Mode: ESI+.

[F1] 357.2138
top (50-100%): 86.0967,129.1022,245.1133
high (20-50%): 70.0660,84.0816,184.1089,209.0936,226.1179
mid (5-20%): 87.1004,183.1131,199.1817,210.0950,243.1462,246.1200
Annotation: Tentative composition C16H29N4O5+. Confidence 0.70. tR 3.0 min.
Assigned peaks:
- 245.1133 C10H17N2O5+ (loss of C6H12N2)
- 226.1179 C10H16N3O3+ (loss of C6H13NO2)
- 184.1089 C8H14N3O2+ (loss of C8H15NO3)
- 183.1131 C9H15N2O2+ (loss of C7H14N2O3)
- 129.1022 C6H13N2O+
- 86.0967 C5H12N+
- 84.0816 C5H10N+
- 70.0660 C4H8N+

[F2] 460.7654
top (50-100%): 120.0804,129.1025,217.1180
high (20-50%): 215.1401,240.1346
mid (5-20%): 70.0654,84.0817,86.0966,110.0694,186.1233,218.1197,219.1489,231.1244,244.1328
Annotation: Fragments with one fitting formula: 129.1025 C6H13N2O+, 120.0804 C8H10N+, 86.0966 C5H12N+, 70.0654 C4H8N+. Possible markers: 120.0804 (phenylalanine immonium), 86.0966 (leucine or isoleucine immonium). Formula: undetermined. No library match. tR 3.0 min.

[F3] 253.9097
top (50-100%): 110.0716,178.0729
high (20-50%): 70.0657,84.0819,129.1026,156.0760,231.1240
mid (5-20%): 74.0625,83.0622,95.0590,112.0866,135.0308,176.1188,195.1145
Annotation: Formula: undetermined. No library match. tR 3.0 min.

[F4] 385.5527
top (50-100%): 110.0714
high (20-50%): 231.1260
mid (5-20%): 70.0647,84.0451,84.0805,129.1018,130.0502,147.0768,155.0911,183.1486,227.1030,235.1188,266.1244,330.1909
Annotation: Fragments with one fitting formula: 147.0768 C5H11N2O3+, 130.0502 C5H8NO3+, 129.1018 C6H13N2O+, 110.0714 C5H8N3+, 84.0805 C5H10N+, 70.0647 C4H8N+. Possible markers: 110.0714 (histidine immonium). Formula: undetermined. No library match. tR 3.0 min.

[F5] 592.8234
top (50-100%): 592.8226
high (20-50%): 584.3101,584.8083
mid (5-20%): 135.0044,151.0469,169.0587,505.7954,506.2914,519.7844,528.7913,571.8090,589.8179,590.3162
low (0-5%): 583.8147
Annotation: Formula: undetermined. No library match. tR 3.0 min.

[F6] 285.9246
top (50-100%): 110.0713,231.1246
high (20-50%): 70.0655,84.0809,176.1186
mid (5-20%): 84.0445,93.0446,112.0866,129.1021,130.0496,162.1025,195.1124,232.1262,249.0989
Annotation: Fragments with one fitting formula: 84.0809 C5H10N+, 84.0445 C4H6NO+, 70.0655 C4H8N+. Possible markers: 84.0809 (lysine or pipecolate immonium), 70.0655 (proline immonium). Formula: undetermined. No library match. tR 3.0 min.

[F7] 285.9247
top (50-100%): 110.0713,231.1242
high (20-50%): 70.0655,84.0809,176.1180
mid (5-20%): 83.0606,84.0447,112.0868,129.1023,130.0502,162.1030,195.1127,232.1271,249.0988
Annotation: Fragments with one fitting formula: 84.0809 C5H10N+, 84.0447 C4H6NO+, 83.0606 C4H7N2+, 70.0655 C4H8N+. Possible markers: 84.0809 (lysine or pipecolate immonium), 70.0655 (proline immonium). Formula: undetermined. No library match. tR 3.1 min.

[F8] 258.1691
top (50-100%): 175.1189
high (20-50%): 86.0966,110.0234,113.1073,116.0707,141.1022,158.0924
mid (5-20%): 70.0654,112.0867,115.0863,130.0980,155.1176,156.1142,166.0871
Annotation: Fragments with one fitting formula: 116.0707 C5H10NO2+, 113.1073 C6H13N2+, 112.0867 C5H10N3+, 86.0966 C5H12N+, 70.0654 C4H8N+. Possible markers: 86.0966 (leucine or isoleucine immonium). Formula: undetermined. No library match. tR 3.1 min.

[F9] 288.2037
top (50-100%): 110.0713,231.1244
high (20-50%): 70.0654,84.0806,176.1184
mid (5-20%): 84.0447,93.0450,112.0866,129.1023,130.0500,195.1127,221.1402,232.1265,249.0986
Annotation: Fragments with one fitting formula: 129.1023 C6H13N2O+, 112.0866 C5H10N3+, 110.0713 C5H8N3+, 93.0450 C5H5N2+, 84.0806 C5H10N+, 84.0447 C4H6NO+, 70.0654 C4H8N+. Possible markers: 110.0713 (histidine immonium), 84.0806 (lysine or pipecolate immonium), 70.0654 (proline immonium). Formula: undetermined. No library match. tR 3.1 min.

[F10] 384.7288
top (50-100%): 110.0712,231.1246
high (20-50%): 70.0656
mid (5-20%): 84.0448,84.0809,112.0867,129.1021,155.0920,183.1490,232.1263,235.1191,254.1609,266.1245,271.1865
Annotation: Fragments with one fitting formula: 129.1021 C6H13N2O+, 112.0867 C5H10N3+, 110.0712 C5H8N3+, 84.0809 C5H10N+, 84.0448 C4H6NO+, 70.0656 C4H8N+. Possible markers: 110.0712 (histidine immonium), 70.0656 (proline immonium). Formula: undetermined. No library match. tR 3.1 min.

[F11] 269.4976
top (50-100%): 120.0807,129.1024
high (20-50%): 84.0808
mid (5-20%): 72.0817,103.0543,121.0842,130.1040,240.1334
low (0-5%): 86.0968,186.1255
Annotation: Formula: undetermined. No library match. tR 3.1 min.

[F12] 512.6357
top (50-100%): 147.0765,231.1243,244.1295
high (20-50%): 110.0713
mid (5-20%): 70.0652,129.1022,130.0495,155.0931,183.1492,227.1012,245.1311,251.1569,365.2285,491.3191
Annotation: Fragments with one fitting formula: 155.0931 C6H11N4O+, 147.0765 C5H11N2O3+, 130.0495 C5H8NO3+, 129.1022 C6H13N2O+, 110.0713 C5H8N3+, 70.0652 C4H8N+. Possible markers: 110.0713 (histidine immonium). Formula: undetermined. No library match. tR 3.2 min.

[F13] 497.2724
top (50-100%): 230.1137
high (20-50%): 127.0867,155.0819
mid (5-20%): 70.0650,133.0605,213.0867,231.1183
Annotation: Tentatively CCC(C)C(NC(=O)C1CCCN1C(=O)CN)C(=O)N1CCCC1C(=O)NC(CC(N)=O)C(=O)O or a related isomer (C22H36N6O7, [M+H]+). Confidence 0.52. tR 3.2 min.
Chance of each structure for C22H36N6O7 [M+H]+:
- CCC(C)C(NC(=O)C1CCCN1C(=O)CN)C(=O)N1CCCC1C(=O)NC(CC(N)=O)C(=O)O: 0.30
- CC(C)CC(NC(=O)C1CCCN1C(=O)CN)C(=O)N1CCCC1C(=O)NC(CC(N)=O)C(=O)O (in silico): 0.10
- none of these: 0.60
Assigned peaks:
- 230.1137 C9H16N3O4+
- 213.0867 C9H13N2O4+
- 155.0819 C7H11N2O2+
- 133.0605 C4H9N2O3+
- 127.0867 C6H11N2O+
- 70.0650 C4H8N+

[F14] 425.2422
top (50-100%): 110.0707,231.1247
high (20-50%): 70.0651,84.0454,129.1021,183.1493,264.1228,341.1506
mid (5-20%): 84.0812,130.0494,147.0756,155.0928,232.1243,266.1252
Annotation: Fragments with one fitting formula: 155.0928 C6H11N4O+, 130.0494 C5H8NO3+, 129.1021 C6H13N2O+, 84.0812 C5H10N+, 70.0651 C4H8N+. Possible markers: 84.0812 (lysine or pipecolate immonium), 70.0651 (proline immonium). Formula: undetermined. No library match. tR 3.2 min.

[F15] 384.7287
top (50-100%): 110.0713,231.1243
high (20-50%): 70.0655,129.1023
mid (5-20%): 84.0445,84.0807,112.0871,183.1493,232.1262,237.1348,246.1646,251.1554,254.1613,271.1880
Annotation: Fragments with one fitting formula: 129.1023 C6H13N2O+, 112.0871 C5H10N3+, 110.0713 C5H8N3+, 84.0807 C5H10N+, 84.0445 C4H6NO+, 70.0655 C4H8N+. Possible markers: 110.0713 (histidine immonium), 84.0445 (glutamate or glutamine fragment), 70.0655 (proline immonium). Formula: undetermined. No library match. tR 3.2 min.

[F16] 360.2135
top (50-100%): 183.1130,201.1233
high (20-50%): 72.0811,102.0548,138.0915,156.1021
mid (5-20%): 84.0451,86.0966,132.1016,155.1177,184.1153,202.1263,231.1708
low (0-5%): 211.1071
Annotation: Tentatively Glu-Val-Leu, CC(C)CC(NC(=O)C(NC(=O)C(N)CCC(=O)O)C(C)C)C(=O)O or a related isomer (C16H29N3O6, [M+H]+). Confidence 0.52. tR 3.2 min.
Chance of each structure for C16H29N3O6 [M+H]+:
- Glu-Val-Leu, CC(C)CC(NC(=O)C(NC(=O)C(N)CCC(=O)O)C(C)C)C(=O)O: 0.32
- Glu-Val-Ile, CCC(C)C(NC(=O)C(NC(=O)C(N)CCC(=O)O)C(C)C)C(=O)O: 0.11
- none of these: 0.57
Assigned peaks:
- 231.1708 C11H23N2O3+ (loss of C5H7NO3)
- 211.1071 C10H15N2O3+ (loss of C6H15NO3)
- 201.1233 C9H17N2O3+ (loss of C7H13NO3)
- 183.1130 C9H15N2O2+ (loss of C7H15NO4)
- 156.1021 C8H14NO2+
- 155.1177 C8H15N2O+
- 138.0915 C8H12NO+
- 132.1016 C6H14NO2+
- 102.0548 C4H8NO2+
- 86.0966 C5H12N+
- 84.0451 C4H6NO+
- 72.0811 C4H10N+

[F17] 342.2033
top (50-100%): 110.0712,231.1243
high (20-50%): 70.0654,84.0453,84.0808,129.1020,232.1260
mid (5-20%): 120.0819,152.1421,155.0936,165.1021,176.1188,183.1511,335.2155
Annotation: Tentative composition C16H28N3O5+. This scan alone may not settle the call. Confidence 0.82. tR 3.2 min.
Chance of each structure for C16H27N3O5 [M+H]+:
- CC(C)CC(NC(=O)C(NC(=O)C1CCC(=O)N1)C(C)C)C(=O)O (in silico): 0.07
- CCC(C)C(NC(=O)C(NC(=O)C1CCC(=O)N1)C(C)C)C(=O)O (in silico): 0.03
- none of these: 0.90
Assigned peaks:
- 176.1188 C10H14N3+ (loss of C6H14O5)
- 165.1021 C9H13N2O+ (loss of C7H15NO4)
- 129.1020 C6H13N2O+
- 110.0712 C5H8N3+
- 84.0808 C5H10N+
- 84.0453 C4H6NO+
- 70.0654 C4H8N+

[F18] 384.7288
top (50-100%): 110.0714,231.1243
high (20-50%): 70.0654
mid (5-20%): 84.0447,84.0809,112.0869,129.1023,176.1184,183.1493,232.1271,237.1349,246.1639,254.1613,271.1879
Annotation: Fragments with one fitting formula: 129.1023 C6H13N2O+, 112.0869 C5H10N3+, 110.0714 C5H8N3+, 84.0809 C5H10N+, 84.0447 C4H6NO+, 70.0654 C4H8N+. Possible markers: 110.0714 (histidine immonium), 84.0447 (glutamate or glutamine fragment), 70.0654 (proline immonium). Formula: undetermined. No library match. tR 3.2 min.

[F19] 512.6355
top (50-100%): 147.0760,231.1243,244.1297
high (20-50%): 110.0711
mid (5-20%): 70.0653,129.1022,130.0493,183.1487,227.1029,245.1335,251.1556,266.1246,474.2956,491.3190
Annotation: Fragments with one fitting formula: 147.0760 C5H11N2O3+, 129.1022 C6H13N2O+, 110.0711 C5H8N3+, 70.0653 C4H8N+. Possible markers: 110.0711 (histidine immonium). Formula: undetermined. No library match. tR 3.2 min.

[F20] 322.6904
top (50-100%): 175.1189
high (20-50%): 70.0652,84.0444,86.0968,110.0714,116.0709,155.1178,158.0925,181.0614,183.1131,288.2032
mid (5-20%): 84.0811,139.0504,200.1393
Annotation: Fragments with one fitting formula: 116.0709 C5H10NO2+, 110.0714 C5H8N3+, 86.0968 C5H12N+, 84.0811 C5H10N+, 84.0444 C4H6NO+, 70.0652 C4H8N+. Possible markers: 110.0714 (histidine immonium), 86.0968 (leucine or isoleucine immonium), 84.0811 (lysine or pipecolate immonium). Formula: undetermined. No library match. tR 3.3 min.

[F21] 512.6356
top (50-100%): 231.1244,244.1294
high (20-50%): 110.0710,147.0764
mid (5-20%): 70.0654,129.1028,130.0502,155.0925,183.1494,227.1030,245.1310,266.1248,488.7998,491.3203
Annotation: Fragments with one fitting formula: 155.0925 C6H11N4O+, 147.0764 C5H11N2O3+, 130.0502 C5H8NO3+, 129.1028 C6H13N2O+, 110.0710 C5H8N3+, 70.0654 C4H8N+. Possible markers: 110.0710 (histidine immonium). Formula: undetermined. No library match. tR 3.3 min.

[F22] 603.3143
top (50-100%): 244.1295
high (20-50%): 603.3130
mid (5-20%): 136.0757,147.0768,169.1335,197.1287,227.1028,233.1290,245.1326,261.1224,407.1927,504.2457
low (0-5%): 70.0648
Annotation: Likely CC(C)C(N)C(=O)N1CCCC1C(=O)NC(Cc1ccc(O)cc1)C(=O)N1CCCC1C(=O)NC(CCC(N)=O)C(=O)O or a close isomer (C29H42N6O8, [M+H]+). Confidence 0.78. tR 3.3 min.
Chance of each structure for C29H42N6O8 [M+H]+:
- CC(C)C(N)C(=O)N1CCCC1C(=O)NC(Cc1ccc(O)cc1)C(=O)N1CCCC1C(=O)NC(CCC(N)=O)C(=O)O: 0.78
- none of these: 0.22
Assigned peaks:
- 603.3130 C29H43N6O8+ (precursor)
- 504.2457 C24H34N5O7+ (loss of C5H9NO)
- 407.1927 C19H27N4O6+ (loss of C10H16N2O2)
- 244.1295 C10H18N3O4+
- 233.1290 C13H17N2O2+
- 227.1028 C10H15N2O4+
- 197.1287 C10H17N2O2+
- 169.1335 C9H17N2O+
- 147.0768 C5H11N2O3+
- 136.0757 C8H10NO+
- 70.0648 C4H8N+

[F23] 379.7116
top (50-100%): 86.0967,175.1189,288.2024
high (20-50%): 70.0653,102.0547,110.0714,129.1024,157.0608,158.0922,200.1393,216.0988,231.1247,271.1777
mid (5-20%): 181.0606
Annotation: Fragments with one fitting formula: 158.0922 C6H12N3O2+, 157.0608 C6H9N2O3+, 129.1024 C6H13N2O+, 110.0714 C5H8N3+, 102.0547 C4H8NO2+, 86.0967 C5H12N+, 70.0653 C4H8N+. Possible markers: 110.0714 (histidine immonium), 86.0967 (leucine or isoleucine immonium), 70.0653 (proline immonium). Formula: undetermined. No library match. tR 3.3 min.

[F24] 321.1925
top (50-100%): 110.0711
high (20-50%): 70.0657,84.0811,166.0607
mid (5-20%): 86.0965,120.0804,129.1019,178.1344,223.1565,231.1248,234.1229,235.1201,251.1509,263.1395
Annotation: Fragments with one fitting formula: 166.0607 C7H8N3O2+, 129.1019 C6H13N2O+, 120.0804 C8H10N+, 110.0711 C5H8N3+, 86.0965 C5H12N+, 84.0811 C5H10N+. Possible markers: 110.0711 (histidine immonium), 84.0811 (lysine or pipecolate immonium). Formula candidates: C16H25N4O3+, score 0.38. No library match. tR 3.3 min.

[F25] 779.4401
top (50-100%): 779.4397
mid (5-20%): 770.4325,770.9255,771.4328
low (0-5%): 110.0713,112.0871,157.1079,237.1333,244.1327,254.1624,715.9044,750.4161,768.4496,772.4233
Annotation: Fragments with one fitting formula: 112.0871 C5H10N3+, 110.0713 C5H8N3+. Possible markers: 110.0713 (histidine immonium). Formula: undetermined. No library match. tR 3.4 min.

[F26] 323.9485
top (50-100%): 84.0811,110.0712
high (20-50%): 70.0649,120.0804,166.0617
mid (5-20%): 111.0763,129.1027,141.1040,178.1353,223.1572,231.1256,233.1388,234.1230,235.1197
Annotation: Fragments with one fitting formula: 120.0804 C8H10N+, 110.0712 C5H8N3+, 84.0811 C5H10N+, 70.0649 C4H8N+. Possible markers: 120.0804 (phenylalanine immonium), 110.0712 (histidine immonium), 84.0811 (lysine or pipecolate immonium). Formula: undetermined. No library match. tR 3.4 min.

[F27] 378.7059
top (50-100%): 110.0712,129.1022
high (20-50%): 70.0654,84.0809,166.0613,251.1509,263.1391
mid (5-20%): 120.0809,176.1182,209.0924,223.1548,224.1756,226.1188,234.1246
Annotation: Fragments with one fitting formula: 129.1022 C6H13N2O+, 120.0809 C8H10N+, 110.0712 C5H8N3+, 84.0809 C5H10N+, 70.0654 C4H8N+. Possible markers: 110.0712 (histidine immonium), 84.0809 (lysine or pipecolate immonium), 70.0654 (proline immonium). Formula: undetermined. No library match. tR 3.4 min.

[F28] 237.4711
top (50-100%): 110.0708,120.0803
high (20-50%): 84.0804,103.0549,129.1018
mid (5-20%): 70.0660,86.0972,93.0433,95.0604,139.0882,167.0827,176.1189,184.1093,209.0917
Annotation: Formula: undetermined. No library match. tR 3.4 min.

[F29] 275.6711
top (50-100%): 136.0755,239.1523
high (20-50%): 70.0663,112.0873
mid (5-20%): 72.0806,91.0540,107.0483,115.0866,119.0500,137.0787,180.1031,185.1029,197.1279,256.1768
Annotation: Fragments with one fitting formula: 72.0806 C4H10N+. Formula: undetermined. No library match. tR 3.4 min.

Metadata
Source given for the study: food metagenome
Acquired on: maXis
Preparation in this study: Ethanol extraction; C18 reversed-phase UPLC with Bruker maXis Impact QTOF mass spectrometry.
Material: food
Method: C18 RP-UPLC, Bruker maXis Impact QTOF
Extract: ethanol
Data set: ONR - Human Diet - QTOF
